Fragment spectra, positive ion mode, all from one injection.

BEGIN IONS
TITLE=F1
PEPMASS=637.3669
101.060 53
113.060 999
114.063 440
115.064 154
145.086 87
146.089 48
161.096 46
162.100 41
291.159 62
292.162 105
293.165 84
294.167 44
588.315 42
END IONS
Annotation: Tentative composition C33H53N2O10+. A better scan would help confirm this. Eluted at 5.8 min.
Annotated peaks: 588.315: C32H46NO9+ (loss of CH7NO); 293.165: C19H21N2O+; 291.159: C17H23O4+; 161.096: C11H13O+; 145.086: C7H13O3+; 113.060: C6H9O2+; 101.060: C5H9O2+

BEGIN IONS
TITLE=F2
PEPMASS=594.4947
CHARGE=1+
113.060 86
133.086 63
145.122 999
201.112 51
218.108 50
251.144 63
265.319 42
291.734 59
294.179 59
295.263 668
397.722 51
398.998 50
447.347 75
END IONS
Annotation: Tentative formulas, best first: C32H68NO8+ (68% of fragment height). If C32H68NO8+: fragments: 295.263 C19H35O2+, 201.112 C10H17O4+, 145.122 C8H17O2+, 113.060 C6H9O2+. Eluted at 6.5 min.

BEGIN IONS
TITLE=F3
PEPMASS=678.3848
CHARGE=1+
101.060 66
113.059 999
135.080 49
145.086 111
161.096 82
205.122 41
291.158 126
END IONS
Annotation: C36H56NO11+; most likely C36H52O11 as [M+NH4]+. No structure assigned. Likely class: Benzene and substituted derivatives. Eluted at 5.7 min.
Annotated peaks: 291.158: C17H23O4+; 205.122: C13H17O2+; 161.096: C11H13O+; 145.086: C7H13O3+; 135.080: C9H11O+; 113.059: C6H9O2+; 101.060: C5H9O2+

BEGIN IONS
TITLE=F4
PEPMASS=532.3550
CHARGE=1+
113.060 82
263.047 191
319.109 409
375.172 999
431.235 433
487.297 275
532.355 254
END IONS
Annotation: Tentative formulas, best first: C31H51NO4P+ (100% of fragment height). Precursor loses C2H7N to 487.297. Eluted at 6.1 min.

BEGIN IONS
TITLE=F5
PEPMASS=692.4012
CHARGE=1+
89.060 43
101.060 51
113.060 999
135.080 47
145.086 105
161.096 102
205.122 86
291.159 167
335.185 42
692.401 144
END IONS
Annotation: Tentative composition C37H58NO11+. This ion alone may not settle the call. Eluted at 5.7 min.
Annotated peaks: 692.401: C37H58NO11+ (precursor); 335.185: C19H27O5+; 291.159: C17H23O4+; 205.122: C13H17O2+; 161.096: C11H13O+; 145.086: C7H13O3+; 135.080: C9H11O+; 113.060: C6H9O2+; 101.060: C5H9O2+

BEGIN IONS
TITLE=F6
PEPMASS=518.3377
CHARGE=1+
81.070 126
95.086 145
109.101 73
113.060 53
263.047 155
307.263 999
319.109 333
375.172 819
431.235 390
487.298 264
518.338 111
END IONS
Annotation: Tentative formulas, best first: C32H44N3O3+ (100% of fragment height). Precursor loses CH5N to 487.298. Small ions: 113.060 C6H9O2+, 109.101 C8H13+, 95.086 C7H11+, 81.070 C6H9+. Eluted at 6.4 min.

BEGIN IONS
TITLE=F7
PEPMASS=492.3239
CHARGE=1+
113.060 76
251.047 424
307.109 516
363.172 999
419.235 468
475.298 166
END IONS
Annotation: Tentatively bis(2,4-ditert-butylphenyl) hydrogen phosphate, CC(C)(C)c1ccc(OP(=O)(O)Oc2ccc(C(C)(C)C)cc2C(C)(C)C)c(C(C)(C)C)c1 (C28H43O4P, [M+NH4]+). Likely class: Organic phosphoric acids and derivatives. Eluted at 6.4 min.
Ranked candidates for C28H43O4P [M+NH4]+: 0.63 bis(2,4-ditert-butylphenyl) hydrogen phosphate, CC(C)(C)c1ccc(OP(=O)(O)Oc2ccc(C(C)(C)C)cc2C(C)(C)C)c(C(C)(C)C)c1; 0.04 bis(2,6-ditert-butylphenyl) hydrogen phosphate, CC(C)(C)c1cccc(C(C)(C)C)c1OP(=O)(O)Oc1c(C(C)(C)C)cccc1C(C)(C)C; 0.03 bis(3,5-ditert-butylphenyl) hydrogen phosphate, CC(C)(C)c1cc(OP(=O)(O)Oc2cc(C(C)(C)C)cc(C(C)(C)C)c2)cc(C(C)(C)C)c1; 0.30 none of these
Annotated peaks: 475.298: C28H44O4P+ (loss of NH3); 419.235: C24H36O4P+ (loss of C4H11N); 363.172: C20H28O4P+ (loss of C8H19N); 307.109: C16H20O4P+ (loss of C12H27N); 251.047: C12H12O4P+

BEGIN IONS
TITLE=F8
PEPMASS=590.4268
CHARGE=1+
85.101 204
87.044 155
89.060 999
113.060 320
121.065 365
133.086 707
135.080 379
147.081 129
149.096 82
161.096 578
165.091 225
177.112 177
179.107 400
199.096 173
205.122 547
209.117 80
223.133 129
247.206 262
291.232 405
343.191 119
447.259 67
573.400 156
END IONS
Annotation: Tentatively CCCCCCCCCc1ccc(OCCOCCOCCOCCOCCOCCOCCOCCO)cc1 or a related isomer (C31H56O9, [M+NH4]+). Likely class: Phenol ethers. Eluted at 5.6 min.
Ranked candidates for C31H56O9 [M+NH4]+: 0.30 CCCCCCCCCc1ccc(OCCOCCOCCOCCOCCOCCOCCOCCO)cc1; 0.20 CCCCCCC(C)(C)c1ccc(OCCOCCOCCOCCOCCOCCOCCOCCO)cc1; 0.50 none of these
Annotated peaks: 573.400: C31H57O9+ (loss of NH3); 447.259: C22H39O9+ (loss of C9H21N); 291.232: C19H31O2+; 247.206: C17H27O+; 223.133: C13H19O3+; 209.117: C12H17O3+; 205.122: C13H17O2+; 199.096: C10H15O4+; 179.107: C11H15O2+; 165.091: C10H13O2+; 161.096: C11H13O+; 149.096: C10H13O+; 147.081: C10H11O+; 135.080: C9H11O+; 121.065: C8H9O+; 113.060: C6H9O2+; 87.044: C4H7O2+; 85.101: C6H13+

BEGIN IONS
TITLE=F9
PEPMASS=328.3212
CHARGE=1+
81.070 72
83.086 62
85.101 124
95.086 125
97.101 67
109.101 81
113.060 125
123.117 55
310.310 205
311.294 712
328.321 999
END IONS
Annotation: Tentatively NAE 18:0, CCCCCCCCCCCCCCCCCC(=O)NCCO or a related isomer (C20H41NO2, [M+H]+). Likely class: Organonitrogen compounds. Eluted at 6.5 min.
Ranked candidates for C20H41NO2 [M+H]+: 0.43 NAE 18:0, CCCCCCCCCCCCCCCCCC(=O)NCCO; 0.57 none of these
Annotated peaks: 328.321: C20H42NO2+ (precursor); 311.294: C20H39O2+ (loss of NH3); 310.310: C20H40NO+ (loss of H2O); 123.117: C9H15+; 113.060: C6H9O2+; 109.101: C8H13+; 97.101: C7H13+; 95.086: C7H11+; 85.101: C6H13+; 83.086: C6H11+; 81.070: C6H9+

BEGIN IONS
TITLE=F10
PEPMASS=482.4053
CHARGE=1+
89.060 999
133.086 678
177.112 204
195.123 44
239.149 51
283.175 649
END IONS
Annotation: C25H56NO7+; most likely C25H52O7 as [M+NH4]+. No structure assigned. Likely class: Organooxygen compounds. Eluted at 6.0 min.
Ranked candidates for C25H52O7 [M+NH4]+: 0.27 CCCCCCCCCCCCCOCCOCCOCCOCCOCCOCCO; 0.08 CCCCCCCCCCCC(C)OCCOCCOCCOCCOCCOCCO (in silico); 0.65 none of these
Annotated peaks: 283.175: C12H27O7+ (loss of C13H29N); 239.149: C10H23O6+; 195.123: C8H19O5+

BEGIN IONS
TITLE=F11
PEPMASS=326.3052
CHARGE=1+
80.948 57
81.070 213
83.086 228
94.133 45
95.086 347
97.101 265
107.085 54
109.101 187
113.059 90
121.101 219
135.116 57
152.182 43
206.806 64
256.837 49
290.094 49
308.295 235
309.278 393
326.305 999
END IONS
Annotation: Tentatively the lipid NAE 18:1 (C20H39NO2, [M+H]+). Eluted at 6.1 min.
Annotated peaks: 326.305: C20H40NO2+ (precursor); 309.278: C20H37O2+ (loss of NH3); 308.295: C20H38NO+ (loss of H2O); 135.116: C10H15+ (loss of C10H25NO2); 121.101: C9H13+; 113.059: C6H9O2+; 109.101: C8H13+; 107.085: C8H11+; 97.101: C7H13+; 95.086: C7H11+; 83.086: C6H11+; 81.070: C6H9+

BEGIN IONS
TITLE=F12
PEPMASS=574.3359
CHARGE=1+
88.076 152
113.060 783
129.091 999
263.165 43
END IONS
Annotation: Tentative formulas, best first: C32H48NO8+ (95% of fragment height); C25H53NO11P+ (95% of fragment height). Small ions: 129.091 C7H13O2+, 113.060 C6H9O2+, 88.076 C4H10NO+. Eluted at 6.3 min.

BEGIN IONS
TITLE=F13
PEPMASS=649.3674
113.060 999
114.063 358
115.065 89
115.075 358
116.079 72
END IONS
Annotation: Small ions: 115.075 C6H11O2+, 113.060 C6H9O2+. Eluted at 5.9 min.

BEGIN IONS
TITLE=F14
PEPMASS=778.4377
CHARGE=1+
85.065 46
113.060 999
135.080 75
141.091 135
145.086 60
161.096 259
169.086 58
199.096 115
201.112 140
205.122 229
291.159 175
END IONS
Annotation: C41H64NO13+; most likely C41H60O13 as [M+NH4]+. No structure assigned. Likely class: Benzene and substituted derivatives. Eluted at 6.0 min.
Ranked candidates for C41H60O13 [M+NH4]+: 0.30 C=C(C)C(=O)OCCOCCOCCOCCOCCOc1ccc(C(C)(C)c2ccc(OCCOCCOCCOCCOC(=O)C(=C)C)cc2)cc1; 0.03 C=C(C)C(=O)OCCOCCOCCOCCOCCOCCOc1ccc(C(C)(C)c2ccc(OCCOCCOCCOC(=O)C(=C)C)cc2)cc1 (in silico); 0.67 none of these
Annotated peaks: 291.159: C17H23O4+; 205.122: C13H17O2+; 201.112: C10H17O4+; 199.096: C10H15O4+; 169.086: C9H13O3+; 161.096: C11H13O+; 145.086: C7H13O3+; 141.091: C8H13O2+; 135.080: C9H11O+; 113.060: C6H9O2+; 85.065: C5H9O+

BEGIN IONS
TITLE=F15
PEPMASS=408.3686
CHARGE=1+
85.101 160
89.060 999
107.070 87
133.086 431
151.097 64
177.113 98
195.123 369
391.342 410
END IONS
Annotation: Tentatively 2-[2-[2-(2-tetradecoxyethoxy)ethoxy]ethoxy]ethanol, CCCCCCCCCCCCCCOCCOCCOCCOCCO or a related isomer (C22H46O5, [M+NH4]+). Likely class: Organooxygen compounds. Eluted at 6.4 min.
Ranked candidates for C22H46O5 [M+NH4]+: 0.69 2-[2-[2-(2-tetradecoxyethoxy)ethoxy]ethoxy]ethanol, CCCCCCCCCCCCCCOCCOCCOCCOCCO; 0.31 none of these
Annotated peaks: 391.342: C22H47O5+ (loss of NH3); 195.123: C8H19O5+; 151.097: C6H15O4+; 107.070: C4H11O3+; 85.101: C6H13+

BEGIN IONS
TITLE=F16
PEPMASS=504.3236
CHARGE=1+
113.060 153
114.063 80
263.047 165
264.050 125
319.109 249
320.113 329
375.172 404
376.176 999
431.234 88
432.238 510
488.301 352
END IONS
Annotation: Tentative composition C29H47NO4P+. A better scan would help confirm this. Some main peaks are unassigned, so the spectrum may be mixed. Eluted at 5.9 min.

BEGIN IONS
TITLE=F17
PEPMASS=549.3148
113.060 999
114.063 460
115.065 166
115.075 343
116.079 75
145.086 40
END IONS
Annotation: Small ions: 115.075 C6H11O2+, 113.060 C6H9O2+. Eluted at 5.9 min.

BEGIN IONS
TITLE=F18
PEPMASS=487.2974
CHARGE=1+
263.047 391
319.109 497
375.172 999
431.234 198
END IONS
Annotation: Tentatively CC(C)(C)c1cc2c(c(C(C)(C)C)c1)OP(=O)(O)Oc1c(cc(C(C)(C)C)cc1C(C)(C)C)C2 (C29H43O4P, [M+H]+). Likely class: Organic phosphoric acids and derivatives. Eluted at 6.1 min.
Ranked candidates for C29H43O4P [M+H]+: 0.54 CC(C)(C)c1cc2c(c(C(C)(C)C)c1)OP(=O)(O)Oc1c(cc(C(C)(C)C)cc1C(C)(C)C)C2; 0.04 CC(C)(C)c1ccc2c(C(C)(C)C)c1Cc1c(C(C)(C)C)ccc(c1C(C)(C)C)OP(=O)(O)O2; 0.04 COP1(=O)Oc2c(cc(C(C)(C)C)cc2C(C)(C)C)-c2cc(C(C)(C)C)cc(C(C)(C)C)c2O1; 0.04 CC(C)(C)c1cc2c(c(C(C)(C)C)c1)Cc1c(cc(C(C)(C)C)cc1C(C)(C)C)OP(=O)(O)O2; 0.34 none of these
Annotated peaks: 431.234: C25H36O4P+ (loss of C4H8); 375.172: C21H28O4P+ (loss of C8H16); 319.109: C17H20O4P+ (loss of C12H24); 263.047: C13H12O4P+

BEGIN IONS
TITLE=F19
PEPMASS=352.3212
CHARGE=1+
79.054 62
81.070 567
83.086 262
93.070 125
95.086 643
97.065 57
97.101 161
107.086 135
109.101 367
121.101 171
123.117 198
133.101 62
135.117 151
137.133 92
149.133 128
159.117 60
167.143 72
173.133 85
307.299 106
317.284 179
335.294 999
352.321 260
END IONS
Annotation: Tentatively the lipid FA 22:3 (C22H38O2, [M+NH4]+). Eluted at 6.1 min.
Annotated peaks: 352.321: C22H42NO2+ (precursor); 335.294: C22H39O2+ (loss of NH3); 317.284: C22H37O+ (loss of H2O + NH3); 307.299: C21H39O+ (loss of CH3NO); 173.133: C13H17+ (loss of C9H25NO2); 167.143: C11H19O+ (loss of C11H23NO); 159.117: C12H15+ (loss of C10H27NO2); 149.133: C11H17+; 137.133: C10H17+; 135.117: C10H15+; 133.101: C10H13+; 123.117: C9H15+; 121.101: C9H13+; 109.101: C8H13+; 107.086: C8H11+; 97.101: C7H13+; 97.065: C6H9O+; 95.086: C7H11+; 93.070: C7H9+; 83.086: C6H11+; 81.070: C6H9+; 79.054: C6H7+

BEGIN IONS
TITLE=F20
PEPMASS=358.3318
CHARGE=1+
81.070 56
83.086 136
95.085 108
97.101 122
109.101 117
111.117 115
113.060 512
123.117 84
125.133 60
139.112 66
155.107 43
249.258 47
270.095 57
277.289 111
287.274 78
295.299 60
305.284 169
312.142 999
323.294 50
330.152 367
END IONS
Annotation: C21H44NO3+; most likely C21H40O3 as [M+NH4]+. No structure assigned. Eluted at 6.6 min.
Annotated peaks: 323.294: C21H39O2+ (loss of H2O + NH3); 305.284: C21H37O+ (loss of 2 H2O + NH3); 295.299: C20H39O+ (loss of CH5NO2); 287.274: C21H35+ (loss of H9NO3); 277.289: C20H37+ (loss of CH7NO3); 249.258: C18H33+ (loss of C3H11NO3); 155.107: C9H15O2+; 139.112: C9H15O+; 125.133: C9H17+; 123.117: C9H15+; 113.060: C6H9O2+; 111.117: C8H15+; 109.101: C8H13+; 97.101: C7H13+; 95.085: C7H11+; 83.086: C6H11+; 81.070: C6H9+

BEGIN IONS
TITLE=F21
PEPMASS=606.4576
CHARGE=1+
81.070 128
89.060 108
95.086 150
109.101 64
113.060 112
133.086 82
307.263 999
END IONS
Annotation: C32H64NO9+; most likely C32H60O9 as [M+NH4]+. No structure assigned. Likely class: Fatty Acyls. Eluted at 6.4 min.
Ranked candidates for C32H60O9 [M+NH4]+: 0.18 CCCCCC=CCC=CCCCCCCCC(=O)OCCOCCOCCOCCOCCOCCOCCO (in silico); 0.82 none of these
Annotated peaks: 307.263: C20H35O2+; 113.060: C6H9O2+; 109.101: C8H13+; 95.086: C7H11+; 81.070: C6H9+

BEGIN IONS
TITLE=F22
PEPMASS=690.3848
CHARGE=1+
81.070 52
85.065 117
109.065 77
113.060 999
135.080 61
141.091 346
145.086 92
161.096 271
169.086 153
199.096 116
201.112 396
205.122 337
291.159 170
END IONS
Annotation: Tentative composition C37H56NO11+. Eluted at 6.1 min.
Ranked candidates for C37H52O11 [M+NH4]+: 0.38 C=C(C)C(=O)OCCOCCOCCOCCOc1ccc(C(C)(C)c2ccc(OCCOCCOCCOC(=O)C(=C)C)cc2)cc1; 0.62 none of these
Annotated peaks: 291.159: C17H23O4+; 205.122: C13H17O2+; 201.112: C10H17O4+; 199.096: C10H15O4+; 169.086: C9H13O3+; 161.096: C11H13O+; 145.086: C7H13O3+; 141.091: C8H13O2+; 135.080: C9H11O+; 113.060: C6H9O2+; 109.065: C7H9O+; 85.065: C5H9O+; 81.070: C6H9+

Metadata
Organism: Homo sapiens
Acquired on: Q Exactive
Study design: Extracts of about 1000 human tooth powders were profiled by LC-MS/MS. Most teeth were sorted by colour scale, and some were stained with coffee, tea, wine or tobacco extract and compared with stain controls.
Extract: methanol-water (1:1)
Clinical group: no disease reported
Material: tooth powder
Method: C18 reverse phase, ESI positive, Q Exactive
Title: phase2 1000 teeth
MassIVE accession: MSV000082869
